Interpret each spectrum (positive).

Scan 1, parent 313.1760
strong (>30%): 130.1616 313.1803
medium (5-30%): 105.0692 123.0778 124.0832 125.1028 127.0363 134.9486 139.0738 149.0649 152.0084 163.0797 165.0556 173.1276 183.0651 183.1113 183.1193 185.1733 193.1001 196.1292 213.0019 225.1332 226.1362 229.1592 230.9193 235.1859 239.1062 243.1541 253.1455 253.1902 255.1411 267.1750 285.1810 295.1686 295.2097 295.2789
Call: Ion formula probably C20H25O3+. This scan alone may not settle the call. Some main peaks are unassigned, so the spectrum may be mixed. Retention 1.7 min.

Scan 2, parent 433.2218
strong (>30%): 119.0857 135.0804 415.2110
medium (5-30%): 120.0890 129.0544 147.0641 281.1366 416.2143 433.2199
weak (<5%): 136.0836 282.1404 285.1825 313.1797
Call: Losses from the precursor: H2O to 415.2110. Candidate ion formulas, none certain: C24H33O7+ (score 0.84, explains 89%); C22H34NaO7+ (score 0.10, explains 94%). If right, neutral C24H32O7, [M+H]+. Assuming C24H33O7+: fragments: 415.2110 C24H31O6+, 313.1797 C20H25O3+, 281.1366 C15H21O5+, 147.0641 C6H11O4+, 135.0804 C9H11O+, 129.0544 C6H9O3+, 119.0857 C9H11+. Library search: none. Retention 1.8 min.

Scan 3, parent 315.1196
strong (>30%): 149.0592 [C9H9O2+ (piece *CCOC(=O)c1ccccc1)]
medium (5-30%): 105.0311 150.0627 182.1166
weak (<5%): 155.1063 238.1785
Call: Likely Diethylene glycol dibenzoate, O=C(OCCOCCOC(=O)c1ccccc1)c1ccccc1 (C18H18O5, [M+H]+). This scan alone may not settle the call. Retention 2.0 min.
Candidates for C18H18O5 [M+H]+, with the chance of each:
Diethylene glycol dibenzoate, O=C(OCCOCCOC(=O)c1ccccc1)c1ccccc1: 0.77
none of these: 0.23

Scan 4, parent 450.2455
strong (>30%): 313.1787 [C20H25O3+]
medium (5-30%): 267.1726 [C19H23O+] 277.1564 285.1830 [C19H25O2+] 295.1673 296.1670 [C12H26NO7+] 313.2227 314.1812
weak (<5%): 211.1115 268.1729 355.1868
Call: C24H36NO7+; most likely C24H32O7 as [M+NH4]+. No structure assigned. Retention 2.0 min.

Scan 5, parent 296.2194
strong (>30%): 107.0501 [C7H7O+] 149.0596 [C9H9O2+] 167.0685 [C9H11O3+]
medium (5-30%): 150.0596 168.0690 223.1311 [C13H19O3+ (loss of C4H11N)]
Call: Ion formula probably C17H30NO3+. Retention 2.1 min.

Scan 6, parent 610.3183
strong (>30%): 267.1737 [C19H23O+] 295.1672 [C20H23O2+] 313.1787 [C20H25O3+] 533.2753 [C29H41O9+ (loss of C2H7NO2)]
medium (5-30%): 109.1023 [C8H13+] 123.0799 [C8H11O+] 133.1010 [C10H13+] 149.0954 [C10H13O+] 161.0958 [C11H13O+] 173.0951 [C12H13O+] 177.0920 [C11H13O2+] 187.1101 [C13H15O+] 197.1320 [C15H17+] 211.1091 [C15H15O+] 211.1458 [C16H19+] 213.1271 [C15H17O+] 215.1419 [C15H19O+] 225.1251 [C16H17O+] 229.1221 [C15H17O2+] 239.1420 [C17H19O+] 249.1624 [C19H21+] 253.1187 253.1566 [C18H21O+] 255.1309 257.1501 [C17H21O2+] 257.1848 277.1622 [C13H25O6+] 285.1852 [C19H25O2+] 296.1720 314.1821 331.1875 [C20H27O4+] 355.1868 [C22H27O4+] 373.1977 [C22H29O5+] 415.2056 433.2198 [C24H33O7+] 534.2766
Call: C31H48NO11+; most likely C31H44O11 as [M+NH4]+. No structure assigned. This scan alone may not settle the call. Retention 2.2 min.

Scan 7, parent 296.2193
strong (>30%): 107.0492 [C7H7O+] 149.0589 [C9H9O2+] 167.0693 [C9H11O3+]
medium (5-30%): 150.0635 168.0743 223.1314 [C13H19O3+ (loss of C4H11N)] 296.2197 [precursor]
weak (<5%): 108.0525
Call: Ion formula probably C17H30NO3+. Retention 2.2 min.

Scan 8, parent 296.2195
strong (>30%): 107.0493 [C7H7O+] 149.0590 [C9H9O2+] 167.0697 [C9H11O3+]
medium (5-30%): 150.0616 168.0733 223.1303 [C13H19O3+ (loss of C4H11N)] 296.2189 [precursor]
weak (<5%): 108.0526
Call: Ion formula probably C17H30NO3+. Retention 2.2 min.

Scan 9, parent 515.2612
strong (>30%): 83.0511 161.0954 [C11H13O+] 267.1724 [C19H23O+] 295.1679 [C20H23O2+] 313.1786 [C20H25O3+] 355.1886 [C22H27O4+] 515.2634 [precursor]
medium (5-30%): 123.0798 [C8H11O+] 145.1003 [C11H13+] 149.0952 [C10H13O+] 173.0952 [C12H13O+] 177.0897 [C11H13O2+] 187.1109 [C13H15O+] 197.1311 [C15H17+] 201.1261 [C14H17O+] 209.1300 [C16H17+] 211.1107 [C15H15O+] 211.1448 213.1261 [C15H17O+] 225.1252 [C16H17O+] 225.1612 [C17H21+] 227.1410 [C16H19O+] 229.1574 [C16H21O+] 237.1261 [C17H17O+] 239.1414 [C17H19O+] 239.1775 [C18H23+] 249.1623 [C19H21+] 253.1573 [C18H21O+] 255.1366 [C17H19O2+] 268.1768 277.1569 [C20H21O+] 285.1831 [C19H25O2+] 296.1713 314.1821 373.1995 [C22H29O5+] 415.2091 [C24H31O6+]
Call: Ion formula probably C29H39O8+. Class: Prenol lipids. Retention 2.3 min.

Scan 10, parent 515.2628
strong (>30%): 83.0511 267.1733 [C19H23O+] 295.1684 [C20H23O2+] 313.1793 [C20H25O3+] 515.2648 [precursor]
medium (5-30%): 123.0799 [C8H11O+] 135.0802 [C9H11O+] 149.0959 [C10H13O+] 161.0953 [C11H13O+] 173.0949 [C12H13O+] 177.0895 [C11H13O2+] 187.1112 [C13H15O+] 197.1308 [C15H17+] 201.1268 [C14H17O+] 209.1310 [C16H17+] 211.1105 [C15H15O+] 211.1467 [C16H19+] 225.1266 [C16H17O+] 225.1614 [C17H21+] 227.1410 [C16H19O+] 229.1572 [C16H21O+] 237.1264 [C17H17O+] 239.1413 [C17H19O+] 239.1780 [C18H23+] 249.1622 [C19H21+] 253.1577 [C18H21O+] 255.1360 [C17H19O2+] 268.1758 277.1565 [C20H21O+] 285.1836 [C19H25O2+] 296.1715 314.1815 355.1892 [C22H27O4+] 373.2003 [C22H29O5+] 415.2116 [C24H31O6+] 455.2418 [C27H35O6+ (loss of C2H4O2)]
Call: Ion formula probably C29H39O8+. Class: Prenol lipids. Retention 2.3 min.

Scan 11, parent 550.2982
strong (>30%): 83.0511 267.1730 [C19H23O+] 295.1674 [C20H23O2+] 313.1783 [C20H25O3+] 515.2640 [C29H39O8+ (loss of H2O + NH3)] 516.2665
medium (5-30%): 149.0960 [C10H13O+] 161.0949 [C11H13O+] 173.0950 [C12H13O+] 177.0899 [C11H13O2+] 187.1106 [C13H15O+] 197.1313 [C15H17+] 201.1256 [C14H17O+] 211.1108 [C15H15O+] 211.1459 [C16H19+] 225.1262 [C16H17O+] 227.1409 [C16H19O+] 229.1572 [C16H21O+] 239.1411 [C17H19O+] 239.1769 [C18H23+] 249.1617 [C19H21+] 253.1570 [C18H21O+] 268.1752 277.1569 [C20H21O+] 285.1838 [C19H25O2+] 296.1720 314.1820 355.1891 [C22H27O4+] 373.1992 [C22H29O5+] 415.2110 [C24H31O6+] 455.2403 [C27H35O6+ (loss of C2H9NO3)] 517.2684
weak (<5%): 123.0801 [C8H11O+] 135.0800 [C9H11O+] 225.1620 [C17H21+] 237.1250 [C17H17O+]
Call: Tentatively CC=C(C)C(=O)OC1C(C)=CC23OC2(CC(C)C3OC(C)=O)C(=O)C(C)C(OC(C)=O)C2C(C1O)C2(C)C or a related isomer (C29H40O9, [M+NH4]+). Class: Prenol lipids. Retention 2.3 min.
Candidates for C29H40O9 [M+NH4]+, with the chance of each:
CC=C(C)C(=O)OC1C(C)=CC23OC2(CC(C)C3OC(C)=O)C(=O)C(C)C(OC(C)=O)C2C(C1O)C2(C)C: 0.12
CC=C(C)C(=O)OC1C(O)C(C)=CC23OC2(CC(C)C3OC(C)=O)C(=O)C(C)C(OC(C)=O)C2C1C2(C)C: 0.06
none of these: 0.82

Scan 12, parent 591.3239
strong (>30%): 83.0500 [C5H7O+] 201.1283 [C14H17O+] 267.1751 [C19H23O+] 295.1675 313.1768 515.2659 [C29H39O8+ (loss of C2H8N2O)] 532.2305
medium (5-30%): 85.0643 [C5H9O+] 109.1017 [C8H13+] 146.0188 147.0815 [C10H11O+] 149.0934 [C5H13N2O3+] 161.0949 [C11H13O+] 177.0896 [C11H13O2+] 187.1081 [C8H15N2O3+] 207.1087 211.1111 [C15H15O+] 217.1196 227.1040 229.1198 229.1554 [C11H21N2O3+] 239.1388 [C12H19N2O3+] 249.1693 [C12H25O5+] 253.1580 [C18H21O+] 257.1529 [C17H21O2+] 268.1711 [C18H22NO+] 277.1566 285.1915 355.1801 373.2002 395.2238 409.1901 415.2089 455.2395 516.2672 533.2250
Call: Ion formula probably C31H47N2O9+. This ion alone may not settle the call. Retention 2.3 min.

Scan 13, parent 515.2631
strong (>30%): 83.0513 267.1729 [C19H23O+] 295.1680 [C20H23O2+] 313.1788 [C20H25O3+] 515.2648 [precursor]
medium (5-30%): 123.0806 [C8H11O+] 135.0797 [C9H11O+] 145.1001 [C11H13+] 149.0953 [C10H13O+] 161.0953 [C11H13O+] 173.0950 [C12H13O+] 177.0907 [C11H13O2+] 187.1106 [C13H15O+] 197.1319 [C15H17+] 201.1262 [C14H17O+] 209.1312 [C16H17+] 211.1102 [C15H15O+] 211.1458 [C16H19+] 225.1260 [C16H17O+] 225.1615 [C17H21+] 227.1413 [C16H19O+] 229.1566 [C16H21O+] 239.1416 [C17H19O+] 239.1780 [C18H23+] 249.1621 [C19H21+] 253.1568 [C18H21O+] 255.1356 [C17H19O2+] 268.1761 277.1577 [C20H21O+] 285.1832 [C19H25O2+] 296.1709 314.1821 355.1900 [C22H27O4+] 373.1990 [C22H29O5+] 415.2105 [C24H31O6+] 455.2404 [C27H35O6+ (loss of C2H4O2)]
Call: Ion formula probably C29H39O8+. Class: Prenol lipids. Retention 2.3 min.

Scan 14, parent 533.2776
strong (>30%): 83.0520 177.0892 [C11H13O2+] 201.1268 [C14H17O+] 229.1218 [C15H17O2+] 267.1707 [C19H23O+] 295.1659 [C20H23O2+] 313.1779 [C20H25O3+]
medium (5-30%): 85.0640 [C5H9O+] 109.1021 [C8H13+] 159.0824 161.0979 171.1136 187.1131 [C13H15O+] 203.1043 [C13H15O2+] 211.1104 [C15H15O+] 225.1224 227.1388 229.1554 230.1233 231.1351 [C15H19O2+] 239.1394 243.1393 [C16H19O2+] 249.1616 [C19H21+] 253.1180 255.1452 [C10H23O7+] 257.1508 [C17H21O2+] 268.1813 277.1556 [C20H21O+] 285.1835 [C19H25O2+] 289.1430 [C17H21O4+] 296.1724 314.1842 331.1867 [C20H27O4+] 355.1979 [C15H31O9+] 515.2593 [C29H39O8+ (loss of H2O)] 533.2735 [precursor]
Call: Ion formula probably C29H41O9+. Retention 2.3 min.

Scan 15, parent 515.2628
strong (>30%): 83.0513 161.0955 [C11H13O+] 267.1733 [C19H23O+] 295.1681 [C20H23O2+] 313.1786 [C20H25O3+] 355.1892 [C22H27O4+] 515.2637 [precursor]
medium (5-30%): 123.0794 [C8H11O+] 135.0800 [C9H11O+] 149.0953 [C10H13O+] 173.0950 [C12H13O+] 177.0902 [C11H13O2+] 187.1104 [C13H15O+] 197.1314 [C15H17+] 201.1263 [C14H17O+] 209.1308 [C16H17+] 211.1103 [C15H15O+] 211.1463 [C16H19+] 213.1257 [C15H17O+] 225.1253 [C16H17O+] 225.1613 [C17H21+] 227.1407 [C16H19O+] 229.1568 [C16H21O+] 237.1256 [C17H17O+] 239.1411 [C17H19O+] 239.1773 [C18H23+] 249.1618 [C19H21+] 253.1568 [C18H21O+] 255.1358 [C17H19O2+] 268.1759 277.1563 [C20H21O+] 285.1828 [C19H25O2+] 296.1706 314.1814 373.1999 [C22H29O5+] 415.2099 [C24H31O6+]
Call: Ion formula probably C29H39O8+. Class: Prenol lipids. Retention 2.3 min.

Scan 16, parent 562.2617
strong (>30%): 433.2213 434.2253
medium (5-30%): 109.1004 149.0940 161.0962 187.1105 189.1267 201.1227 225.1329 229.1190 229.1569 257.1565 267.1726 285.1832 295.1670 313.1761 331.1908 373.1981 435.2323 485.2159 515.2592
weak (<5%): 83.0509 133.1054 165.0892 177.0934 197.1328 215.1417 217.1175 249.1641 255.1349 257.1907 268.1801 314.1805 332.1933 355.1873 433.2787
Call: Losses from the precursor: C5H7NO3 to 433.2213. Candidate ion formulas, none certain: C27H41NNaO10+ (score 0.11, explains 100%). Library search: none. Retention 2.3 min.

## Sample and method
Source given for the study: eudicotyledons
Acquired on: Maxis II q-TOF
Preparation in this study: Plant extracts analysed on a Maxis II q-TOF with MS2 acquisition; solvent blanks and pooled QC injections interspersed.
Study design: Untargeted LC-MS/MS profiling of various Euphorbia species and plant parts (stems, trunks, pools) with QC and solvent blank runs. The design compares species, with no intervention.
Study: Various plant parts
Accession: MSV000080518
